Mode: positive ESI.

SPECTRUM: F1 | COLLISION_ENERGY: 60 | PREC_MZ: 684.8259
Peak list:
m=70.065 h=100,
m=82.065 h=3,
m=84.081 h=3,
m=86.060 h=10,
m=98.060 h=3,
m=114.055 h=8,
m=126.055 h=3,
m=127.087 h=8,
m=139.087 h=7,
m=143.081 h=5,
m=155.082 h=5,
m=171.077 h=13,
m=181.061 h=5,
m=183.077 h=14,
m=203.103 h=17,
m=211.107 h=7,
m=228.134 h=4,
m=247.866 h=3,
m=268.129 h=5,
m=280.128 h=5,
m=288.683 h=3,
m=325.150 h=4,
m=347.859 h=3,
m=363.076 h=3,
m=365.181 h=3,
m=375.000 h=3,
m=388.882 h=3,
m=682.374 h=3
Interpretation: By mass alone: 171.077 C7H11N2O3+, 86.060 C4H8NO+, 70.065 C4H8N+. Often a marker: 70.065 (proline immonium); isomers are possible.

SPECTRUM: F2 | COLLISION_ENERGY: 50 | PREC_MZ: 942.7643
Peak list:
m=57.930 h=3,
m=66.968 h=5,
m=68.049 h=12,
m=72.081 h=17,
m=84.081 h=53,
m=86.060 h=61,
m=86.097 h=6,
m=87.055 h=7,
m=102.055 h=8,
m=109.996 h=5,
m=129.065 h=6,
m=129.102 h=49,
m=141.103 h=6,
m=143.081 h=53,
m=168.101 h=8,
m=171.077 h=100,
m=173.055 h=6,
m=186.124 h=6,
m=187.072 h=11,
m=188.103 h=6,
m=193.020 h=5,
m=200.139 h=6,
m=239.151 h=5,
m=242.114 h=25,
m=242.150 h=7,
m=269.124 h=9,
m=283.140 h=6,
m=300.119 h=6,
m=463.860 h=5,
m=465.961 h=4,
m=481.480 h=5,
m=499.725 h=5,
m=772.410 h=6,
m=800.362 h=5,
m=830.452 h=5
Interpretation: By mass alone: 171.077 C7H11N2O3+, 143.081 C6H11N2O2+, 86.060 C4H8NO+.

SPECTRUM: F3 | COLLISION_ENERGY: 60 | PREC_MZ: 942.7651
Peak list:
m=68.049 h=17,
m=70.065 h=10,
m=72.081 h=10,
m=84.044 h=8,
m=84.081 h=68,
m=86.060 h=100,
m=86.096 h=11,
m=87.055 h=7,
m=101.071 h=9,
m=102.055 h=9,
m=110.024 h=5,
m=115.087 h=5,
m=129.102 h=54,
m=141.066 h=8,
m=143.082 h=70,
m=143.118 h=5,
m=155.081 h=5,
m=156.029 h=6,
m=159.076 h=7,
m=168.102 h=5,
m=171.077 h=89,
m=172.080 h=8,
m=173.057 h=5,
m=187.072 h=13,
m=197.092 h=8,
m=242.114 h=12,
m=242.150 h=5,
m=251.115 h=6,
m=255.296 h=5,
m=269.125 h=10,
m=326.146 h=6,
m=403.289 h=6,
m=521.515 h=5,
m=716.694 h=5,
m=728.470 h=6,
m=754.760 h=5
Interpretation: By mass alone: 171.077 C7H11N2O3+, 143.082 C6H11N2O2+, 86.060 C4H8NO+.

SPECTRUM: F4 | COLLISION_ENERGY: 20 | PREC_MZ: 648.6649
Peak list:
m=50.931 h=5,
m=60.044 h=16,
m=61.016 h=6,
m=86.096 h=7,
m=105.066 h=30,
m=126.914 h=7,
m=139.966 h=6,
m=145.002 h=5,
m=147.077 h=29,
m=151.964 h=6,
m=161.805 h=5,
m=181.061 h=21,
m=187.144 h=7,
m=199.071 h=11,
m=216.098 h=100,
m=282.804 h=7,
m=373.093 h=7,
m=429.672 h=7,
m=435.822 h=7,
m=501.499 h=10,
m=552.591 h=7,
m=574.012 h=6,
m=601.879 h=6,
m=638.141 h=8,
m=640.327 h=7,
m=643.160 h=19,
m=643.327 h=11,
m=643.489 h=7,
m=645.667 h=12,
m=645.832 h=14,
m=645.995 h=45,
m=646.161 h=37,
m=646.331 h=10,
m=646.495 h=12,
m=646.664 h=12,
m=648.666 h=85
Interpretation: By mass alone: 147.077 C5H11N2O3+, 105.066 C3H9N2O2+, 60.044 C2H6NO+.

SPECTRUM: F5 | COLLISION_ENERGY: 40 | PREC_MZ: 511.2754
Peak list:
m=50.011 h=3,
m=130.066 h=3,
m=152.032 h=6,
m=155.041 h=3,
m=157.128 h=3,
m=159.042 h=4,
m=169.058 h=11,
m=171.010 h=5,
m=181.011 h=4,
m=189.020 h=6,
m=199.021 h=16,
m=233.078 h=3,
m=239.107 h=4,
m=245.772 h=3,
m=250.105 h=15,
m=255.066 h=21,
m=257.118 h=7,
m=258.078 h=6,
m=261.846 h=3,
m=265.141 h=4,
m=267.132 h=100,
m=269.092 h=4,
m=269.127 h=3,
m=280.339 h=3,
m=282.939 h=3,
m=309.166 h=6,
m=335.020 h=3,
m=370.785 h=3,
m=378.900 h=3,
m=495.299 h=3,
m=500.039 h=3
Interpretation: Ion formula C22H40N4NaO8+; adduct and structure open. This scan alone may not settle the call.

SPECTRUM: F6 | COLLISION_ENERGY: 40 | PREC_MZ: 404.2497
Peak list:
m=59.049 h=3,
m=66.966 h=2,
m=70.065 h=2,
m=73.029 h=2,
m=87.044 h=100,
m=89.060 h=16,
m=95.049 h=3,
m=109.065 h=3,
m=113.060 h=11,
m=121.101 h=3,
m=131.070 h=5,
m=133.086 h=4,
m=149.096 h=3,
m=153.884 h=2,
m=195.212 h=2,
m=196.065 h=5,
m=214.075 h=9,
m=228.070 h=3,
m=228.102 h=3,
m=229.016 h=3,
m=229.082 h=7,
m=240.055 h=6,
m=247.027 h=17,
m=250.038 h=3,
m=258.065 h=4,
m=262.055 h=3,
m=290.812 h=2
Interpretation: By mass alone: 113.060 C6H9O2+, 89.060 C4H9O2+, 87.044 C4H7O2+. Often a marker: 89.060 (polyethylene glycol unit); isomers are possible.

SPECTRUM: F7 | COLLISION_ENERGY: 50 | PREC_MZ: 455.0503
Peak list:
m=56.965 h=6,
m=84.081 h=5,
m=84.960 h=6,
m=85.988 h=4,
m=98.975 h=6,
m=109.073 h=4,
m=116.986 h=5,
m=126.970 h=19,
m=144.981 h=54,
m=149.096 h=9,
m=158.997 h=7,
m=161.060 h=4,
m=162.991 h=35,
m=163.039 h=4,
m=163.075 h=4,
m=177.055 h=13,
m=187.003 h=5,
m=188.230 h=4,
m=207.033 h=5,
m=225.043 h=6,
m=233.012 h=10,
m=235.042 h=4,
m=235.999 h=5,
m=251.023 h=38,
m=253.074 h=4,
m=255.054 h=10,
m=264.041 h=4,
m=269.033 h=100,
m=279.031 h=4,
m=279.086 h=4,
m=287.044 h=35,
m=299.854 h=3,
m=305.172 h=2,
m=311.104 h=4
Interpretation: Reads as metal adduct ion.

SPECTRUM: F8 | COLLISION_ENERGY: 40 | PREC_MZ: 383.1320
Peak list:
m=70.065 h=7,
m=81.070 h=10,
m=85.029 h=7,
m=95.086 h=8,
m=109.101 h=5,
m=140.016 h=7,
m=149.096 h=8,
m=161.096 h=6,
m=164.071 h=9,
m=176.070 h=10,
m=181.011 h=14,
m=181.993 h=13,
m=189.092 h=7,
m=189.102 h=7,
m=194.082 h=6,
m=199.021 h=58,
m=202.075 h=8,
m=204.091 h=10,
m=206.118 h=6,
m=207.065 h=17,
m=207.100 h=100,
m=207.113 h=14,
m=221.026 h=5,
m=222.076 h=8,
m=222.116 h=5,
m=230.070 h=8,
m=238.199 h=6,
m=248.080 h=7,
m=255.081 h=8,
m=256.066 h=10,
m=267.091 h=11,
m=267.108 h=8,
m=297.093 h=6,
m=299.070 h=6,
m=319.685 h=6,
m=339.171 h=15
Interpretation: Neutral losses: C6H8O6 to 207.100. Ion formula probably C16H24NaO9+.

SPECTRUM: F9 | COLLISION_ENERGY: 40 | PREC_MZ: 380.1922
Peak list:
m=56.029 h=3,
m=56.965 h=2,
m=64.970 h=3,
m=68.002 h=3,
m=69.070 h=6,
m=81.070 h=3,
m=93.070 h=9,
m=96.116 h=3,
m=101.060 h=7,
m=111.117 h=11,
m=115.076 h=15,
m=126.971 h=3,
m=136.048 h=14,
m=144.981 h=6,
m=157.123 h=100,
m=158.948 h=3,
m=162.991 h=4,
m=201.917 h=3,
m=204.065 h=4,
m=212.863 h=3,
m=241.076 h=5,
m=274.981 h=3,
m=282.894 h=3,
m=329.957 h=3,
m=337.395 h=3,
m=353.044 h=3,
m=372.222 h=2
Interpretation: Ion formula probably C16H30NO9+. Another ion of the same compound would help confirm this.

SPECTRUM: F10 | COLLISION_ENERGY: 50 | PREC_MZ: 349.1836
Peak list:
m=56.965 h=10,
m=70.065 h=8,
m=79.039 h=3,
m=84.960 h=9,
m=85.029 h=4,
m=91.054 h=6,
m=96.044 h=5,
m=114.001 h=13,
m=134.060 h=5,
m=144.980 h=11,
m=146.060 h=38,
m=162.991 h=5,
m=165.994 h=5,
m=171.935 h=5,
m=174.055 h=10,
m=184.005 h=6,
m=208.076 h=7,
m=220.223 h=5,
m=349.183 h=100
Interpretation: By mass alone: 146.060 C9H8NO+, 91.054 C7H7+, 70.065 C4H8N+. Often a marker: 91.054 (benzyl or tropylium), 70.065 (proline immonium); isomers are possible.

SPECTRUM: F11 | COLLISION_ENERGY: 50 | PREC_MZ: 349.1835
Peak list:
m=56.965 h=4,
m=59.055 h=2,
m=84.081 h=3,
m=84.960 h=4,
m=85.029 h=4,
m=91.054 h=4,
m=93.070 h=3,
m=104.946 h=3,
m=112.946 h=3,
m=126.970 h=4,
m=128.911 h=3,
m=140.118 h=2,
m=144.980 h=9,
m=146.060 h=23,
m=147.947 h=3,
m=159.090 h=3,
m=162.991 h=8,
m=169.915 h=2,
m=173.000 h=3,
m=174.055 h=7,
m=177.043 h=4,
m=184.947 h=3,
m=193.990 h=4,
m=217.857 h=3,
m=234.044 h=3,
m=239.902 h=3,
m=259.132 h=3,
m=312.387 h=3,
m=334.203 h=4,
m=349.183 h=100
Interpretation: By mass alone: 91.054 C7H7+, 85.029 C4H5O2+, 84.081 C5H10N+. Often a marker: 91.054 (benzyl or tropylium); isomers are possible.

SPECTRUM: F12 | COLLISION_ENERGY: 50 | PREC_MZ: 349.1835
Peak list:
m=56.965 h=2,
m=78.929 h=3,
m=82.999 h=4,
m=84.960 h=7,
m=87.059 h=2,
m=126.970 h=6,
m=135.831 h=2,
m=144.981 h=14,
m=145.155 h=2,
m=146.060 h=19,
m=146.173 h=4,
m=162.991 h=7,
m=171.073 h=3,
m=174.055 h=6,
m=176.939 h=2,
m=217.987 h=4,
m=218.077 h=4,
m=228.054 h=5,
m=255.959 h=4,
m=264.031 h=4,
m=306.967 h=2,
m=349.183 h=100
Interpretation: Ion formula C14H30NaO8+; adduct and structure open. Another ion of the same compound would help confirm this.

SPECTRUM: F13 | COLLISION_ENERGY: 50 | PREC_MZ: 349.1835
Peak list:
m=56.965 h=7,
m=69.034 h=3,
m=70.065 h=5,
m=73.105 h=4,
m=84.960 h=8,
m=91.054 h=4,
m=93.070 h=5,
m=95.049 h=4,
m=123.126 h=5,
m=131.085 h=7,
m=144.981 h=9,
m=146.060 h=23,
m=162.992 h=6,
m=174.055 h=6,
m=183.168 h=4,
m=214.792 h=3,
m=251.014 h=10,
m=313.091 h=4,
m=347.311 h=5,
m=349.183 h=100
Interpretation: By mass alone: 131.085 C10H11+, 93.070 C7H9+, 70.065 C4H8N+. Often a marker: 70.065 (proline immonium); isomers are possible.

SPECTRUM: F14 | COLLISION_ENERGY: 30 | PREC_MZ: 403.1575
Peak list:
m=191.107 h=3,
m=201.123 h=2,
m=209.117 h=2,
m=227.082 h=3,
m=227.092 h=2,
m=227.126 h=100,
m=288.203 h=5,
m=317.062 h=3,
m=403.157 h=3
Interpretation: Neutral losses: C6H8O6 to 227.126. Ion C16H28NaO10+, likely [M+Na]+ of C16H28O10; structure open.

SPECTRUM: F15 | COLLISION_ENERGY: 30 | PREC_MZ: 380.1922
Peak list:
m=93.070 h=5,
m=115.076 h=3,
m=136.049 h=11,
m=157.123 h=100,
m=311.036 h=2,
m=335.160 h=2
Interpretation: Ion formula probably C16H30NO9+. Another ion of the same compound would help confirm this.

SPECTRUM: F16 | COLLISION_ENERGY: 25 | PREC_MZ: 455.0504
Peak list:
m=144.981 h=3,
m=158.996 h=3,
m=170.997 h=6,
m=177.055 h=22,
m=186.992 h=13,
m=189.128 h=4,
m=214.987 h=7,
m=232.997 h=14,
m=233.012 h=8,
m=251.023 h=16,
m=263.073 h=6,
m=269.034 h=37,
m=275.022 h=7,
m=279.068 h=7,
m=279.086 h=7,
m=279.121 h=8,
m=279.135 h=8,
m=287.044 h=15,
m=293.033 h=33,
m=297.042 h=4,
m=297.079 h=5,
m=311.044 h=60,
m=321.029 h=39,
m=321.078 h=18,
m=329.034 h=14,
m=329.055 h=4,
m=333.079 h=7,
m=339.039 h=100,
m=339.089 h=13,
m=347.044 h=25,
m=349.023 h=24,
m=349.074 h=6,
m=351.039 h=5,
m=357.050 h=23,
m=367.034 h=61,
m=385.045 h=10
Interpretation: Reads as metal adduct ion.

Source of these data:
Study organism: Homo sapiens
Project: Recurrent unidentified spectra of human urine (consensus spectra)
